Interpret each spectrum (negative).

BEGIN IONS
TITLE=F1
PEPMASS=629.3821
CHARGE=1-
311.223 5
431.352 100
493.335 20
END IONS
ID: Best ion formula, uncertain: C34H58ClO8-. Retention time: 534 s. Collision energy 30.
Annotated peaks: 311.223 C18H31O4- | 431.352 C28H47O3-

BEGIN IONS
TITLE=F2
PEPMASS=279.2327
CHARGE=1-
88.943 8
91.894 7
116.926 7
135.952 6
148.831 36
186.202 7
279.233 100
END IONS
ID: Ion formula C18H31O2-; adduct and structure open. Possibly formed in the source. Retention time: 537 s. Collision energy 30.

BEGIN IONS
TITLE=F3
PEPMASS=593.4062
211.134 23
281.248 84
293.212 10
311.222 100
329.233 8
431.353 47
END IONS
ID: Likely formula C34H58O8 ([M-H]-, ion C34H57O8-). The spectrum may be mixed. Retention time: 543 s. Collision energy 30.
Annotated peaks: 211.134 C12H19O3- | 281.248 C18H33O2- | 293.212 C18H29O3- | 311.222 C18H31O4- | 329.233 C18H33O5- | 431.353 C28H47O3-

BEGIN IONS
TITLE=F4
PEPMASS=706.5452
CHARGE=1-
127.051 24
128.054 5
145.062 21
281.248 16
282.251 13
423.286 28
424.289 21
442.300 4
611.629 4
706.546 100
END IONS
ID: No confident formula. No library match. Retention time: 540 s. Collision energy 30.

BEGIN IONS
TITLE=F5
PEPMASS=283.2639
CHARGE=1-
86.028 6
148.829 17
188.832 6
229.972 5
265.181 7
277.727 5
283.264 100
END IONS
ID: Best ion formula, uncertain: C18H35O2-. Retention time: 546 s. Collision energy 30.

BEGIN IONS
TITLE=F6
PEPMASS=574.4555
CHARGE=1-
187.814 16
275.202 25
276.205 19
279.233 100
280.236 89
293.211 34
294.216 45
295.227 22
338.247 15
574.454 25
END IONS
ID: Ion formula C36H61O5-; adduct and structure open. The selected precursor is its M+1 isotope peak. Retention time: 543 s. Collision energy 30.

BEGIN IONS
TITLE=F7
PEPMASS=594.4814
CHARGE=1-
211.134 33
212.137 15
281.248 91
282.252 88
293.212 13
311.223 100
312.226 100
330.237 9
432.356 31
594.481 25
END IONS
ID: Ion formula C36H65O6-; adduct and structure open. Likely class: Fatty Acyls. The selected precursor is its M+1 isotope peak. Retention time: 546 s. Collision energy 30.

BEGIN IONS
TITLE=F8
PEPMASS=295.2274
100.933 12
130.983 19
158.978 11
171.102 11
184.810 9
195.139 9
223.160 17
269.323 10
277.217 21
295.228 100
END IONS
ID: Ion formula C18H31O3-; adduct and structure open. Possibly formed in the source. Retention time: 549 s. Collision energy 30.

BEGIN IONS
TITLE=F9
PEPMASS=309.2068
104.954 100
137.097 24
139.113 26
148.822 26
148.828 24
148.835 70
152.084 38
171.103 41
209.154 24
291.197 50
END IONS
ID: Ion formula C18H29O4-; adduct and structure open. Much of the strong signal is not assigned to this ion. Retention time: 538 s. Collision energy 30.

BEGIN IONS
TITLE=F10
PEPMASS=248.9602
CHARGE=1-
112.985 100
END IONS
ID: Likely inorganic or metal-containing ion. Retention time: 548 s. Collision energy 30.

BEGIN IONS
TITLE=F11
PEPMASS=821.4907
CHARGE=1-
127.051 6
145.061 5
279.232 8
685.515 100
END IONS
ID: No confident formula. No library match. Retention time: 538 s. Collision energy 30.

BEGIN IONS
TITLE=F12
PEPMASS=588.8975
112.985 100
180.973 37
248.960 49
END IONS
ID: Likely inorganic or metal-containing ion. Retention time: 546 s. Collision energy 30.

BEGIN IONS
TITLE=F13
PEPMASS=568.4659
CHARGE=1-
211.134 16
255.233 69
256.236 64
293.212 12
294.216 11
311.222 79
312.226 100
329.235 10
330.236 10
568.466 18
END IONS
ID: Ion formula C34H63O6-; adduct and structure open. The selected precursor is its M+1 isotope peak. Retention time: 545 s. Collision energy 30.

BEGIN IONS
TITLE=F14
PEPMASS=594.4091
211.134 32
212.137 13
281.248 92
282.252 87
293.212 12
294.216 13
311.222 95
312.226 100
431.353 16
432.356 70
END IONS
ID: Best ion formula, uncertain: C34H57O8-. The selected precursor is its M+1 isotope peak. The spectrum may be mixed. Retention time: 543 s. Collision energy 30.

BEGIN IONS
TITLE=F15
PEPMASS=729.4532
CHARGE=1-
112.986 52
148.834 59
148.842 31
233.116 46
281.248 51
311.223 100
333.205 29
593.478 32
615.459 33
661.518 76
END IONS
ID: No confident formula. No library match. Retention time: 551 s. Collision energy 30.

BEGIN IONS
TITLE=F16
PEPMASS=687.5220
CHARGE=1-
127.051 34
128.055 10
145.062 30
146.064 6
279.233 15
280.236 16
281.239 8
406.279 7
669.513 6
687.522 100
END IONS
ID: Best ion formula, uncertain: C41H69N2O6-. The selected precursor is its M+2 isotope peak. Retention time: 538 s. Collision energy 30.

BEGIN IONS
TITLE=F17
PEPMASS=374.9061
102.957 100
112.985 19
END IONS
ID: Likely salt cluster ion: C5H5O10ClNa5-. Retention time: 531 s. Collision energy 30.

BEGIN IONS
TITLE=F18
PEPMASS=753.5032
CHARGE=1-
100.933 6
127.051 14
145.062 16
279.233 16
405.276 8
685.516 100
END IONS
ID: Likely formula C41H70N2O6 ([M-H+HCOONa]-, ion C42H70N2NaO8-). Another ion of the same compound would help confirm this. Retention time: 537 s. Collision energy 30.
Annotated peaks: 127.051 C5H7N2O2- | 145.062 C5H9N2O3- | 279.233 C18H31O2-

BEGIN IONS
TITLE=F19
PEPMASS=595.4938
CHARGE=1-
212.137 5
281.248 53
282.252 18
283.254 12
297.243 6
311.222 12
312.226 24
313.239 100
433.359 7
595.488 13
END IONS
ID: Best ion formula, uncertain: C36H67O6-. Retention time: 547 s. Collision energy 30.
Annotated peaks: 281.248 C18H33O2- | 297.243 C18H33O3- | 311.222 C18H31O4- | 313.239 C18H33O4- | 595.488 C36H67O6- precursor

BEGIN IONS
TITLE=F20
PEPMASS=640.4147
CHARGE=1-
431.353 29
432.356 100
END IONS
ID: Ion formula C35H59O10-; adduct and structure open. The selected precursor is its M+1 isotope peak. Retention time: 534 s. Collision energy 30.

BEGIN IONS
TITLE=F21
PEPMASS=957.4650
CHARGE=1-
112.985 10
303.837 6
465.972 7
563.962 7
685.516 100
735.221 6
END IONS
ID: Likely formula C45H80O15P2 ([M+Cl]-, ion C45H80ClO15P2-). Another ion of the same compound would help confirm this. Retention time: 544 s. Collision energy 30.

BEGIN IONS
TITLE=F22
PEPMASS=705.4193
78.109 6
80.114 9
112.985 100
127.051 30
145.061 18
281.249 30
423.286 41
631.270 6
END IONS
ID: Best ion formula, uncertain: C37H62NaO11-. Another ion of the same compound would help confirm this. Retention time: 550 s. Collision energy 30.
Annotated peaks: 112.985 C2H2NaO4- | 281.249 C18H33O2- | 423.286 C26H40NaO3-

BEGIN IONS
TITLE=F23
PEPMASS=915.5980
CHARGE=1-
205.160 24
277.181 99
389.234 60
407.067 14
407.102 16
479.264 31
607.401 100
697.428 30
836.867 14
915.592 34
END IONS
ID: [M-H]- of C56H84O10; best candidate, uncertain: CC(C)(C)c1cc(CCC(=O)OCC(CO)(COC(=O)CCc2cc(C(C)(C)C)c(O)c(C(C)(C)C)c2)COC(=O)CCc2cc(C(C)(C)C)c(O)c(C(C)(C)C)c2)cc(C(C)(C)C)c1O. Retention time: 533 s. Collision energy 30.
Annotated peaks: 205.160 C14H21O- | 277.181 C17H25O3- | 389.234 C23H33O5- | 479.264 C26H39O8- | 607.401 C38H55O6- | 697.428 C41H61O9- | 915.592 C56H83O10- precursor
Possible structures for C56H84O10 [M-H]- (probability): CC(C)(C)c1cc(CCC(=O)OCC(CO)(COC(=O)CCc2cc(C(C)(C)C)c(O)c(C(C)(C)C)c2)COC(=O)CCc2cc(C(C)(C)C)c(O)c(C(C)(C)C)c2)cc(C(C)(C)C)c1O: 0.59 | not listed: 0.41

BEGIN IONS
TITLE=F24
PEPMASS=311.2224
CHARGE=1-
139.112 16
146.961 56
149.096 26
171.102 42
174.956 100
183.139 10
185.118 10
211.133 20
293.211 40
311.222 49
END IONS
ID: Best ion formula, uncertain: C18H31O4-. Retention time: 542 s. Collision energy 30.
Annotated peaks: 139.112 C9H15O- | 149.096 C10H13O- | 171.102 C9H15O3- | 183.139 C11H19O2- | 185.118 C10H17O3- | 211.133 C12H19O3- | 293.211 C18H29O3- loss of H2O | 311.222 C18H31O4- precursor

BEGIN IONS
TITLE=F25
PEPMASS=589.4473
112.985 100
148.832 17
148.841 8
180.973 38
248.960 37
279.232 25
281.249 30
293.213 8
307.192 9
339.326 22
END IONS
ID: Likely formula C34H64O6 ([M+Na-2H]-, ion C34H62NaO6-). Another ion of the same compound would help confirm this. The spectrum may be mixed. Retention time: 547 s. Collision energy 30.
Annotated peaks: 112.985 C2H2NaO4- | 279.232 C18H31O2- | 281.249 C18H33O2- | 293.213 C18H29O3- | 307.192 C18H27O4- | 339.326 C22H43O2-

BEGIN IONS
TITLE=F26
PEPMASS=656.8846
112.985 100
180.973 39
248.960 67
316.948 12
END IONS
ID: Likely inorganic or metal-containing ion. Retention time: 550 s. Collision energy 30.

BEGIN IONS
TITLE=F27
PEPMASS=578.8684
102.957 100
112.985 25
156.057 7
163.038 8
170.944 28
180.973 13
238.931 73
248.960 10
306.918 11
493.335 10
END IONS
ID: Likely inorganic or metal-containing ion. Retention time: 543 s. Collision energy 30.

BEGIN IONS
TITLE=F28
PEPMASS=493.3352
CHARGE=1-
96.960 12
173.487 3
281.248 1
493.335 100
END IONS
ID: Likely formula C29H50O4S ([M-H]-, ion C29H49O4S-). Likely class: Steroids and steroid derivatives. Retention time: 532 s. Collision energy 30.
Annotated peaks: 96.960 HO4S- | 281.248 C18H33O2- | 493.335 C29H49O4S- precursor
Possible structures for C29H50O4S [M-H]- (probability): CCC(CCC(C)C1CCC2C3=CCC4CC(OS(=O)(=O)O)CCC4(C)C3CCC21C)C(C)C: 0.21 | CC(C)CCCC(C)C1CCC2(C)C3CC=C4CC(OS(=O)(=O)O)CCC4(C)C3(C)CCC12C: 0.04 | not listed: 0.75

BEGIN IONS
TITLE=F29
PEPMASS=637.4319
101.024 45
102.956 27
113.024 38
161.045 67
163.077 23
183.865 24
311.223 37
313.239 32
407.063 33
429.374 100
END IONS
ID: Best ion formula, uncertain: C36H61O9-. Retention time: 547 s. Collision energy 30.
Annotated peaks: 101.024 C4H5O3- | 113.024 C5H5O3- | 161.045 C6H9O5- | 163.077 C10H11O2- | 311.223 C18H31O4- | 313.239 C18H33O4- | 429.374 C29H49O2-
Possible structures for C35H60O7 [M+HCOO]- (probability): Cc1c(C)c2c(c(C)c1OC1OC(CO)C(O)C(O)C1O)CCC(C)(CCCC(C)CCCC(C)CCCC(C)C)O2: 0.16 | not listed: 0.84

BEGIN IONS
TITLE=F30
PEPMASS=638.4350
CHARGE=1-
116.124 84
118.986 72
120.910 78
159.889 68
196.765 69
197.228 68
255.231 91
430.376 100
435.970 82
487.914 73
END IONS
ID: Best ion formula, uncertain: C36H61O9-. The selected precursor is its M+1 isotope peak. Retention time: 548 s. Collision energy 30.

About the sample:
Organism or sample type: Helicoverpa armigera
MS platform: Thermo Fusion Tribrid Orbitrap
Medium: artificial diet
Time: early response (0.5-6 h)
Material: whole larvae
Treatment: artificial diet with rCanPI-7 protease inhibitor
Method: negative mode
Sample metadata: sample source: Early
Title: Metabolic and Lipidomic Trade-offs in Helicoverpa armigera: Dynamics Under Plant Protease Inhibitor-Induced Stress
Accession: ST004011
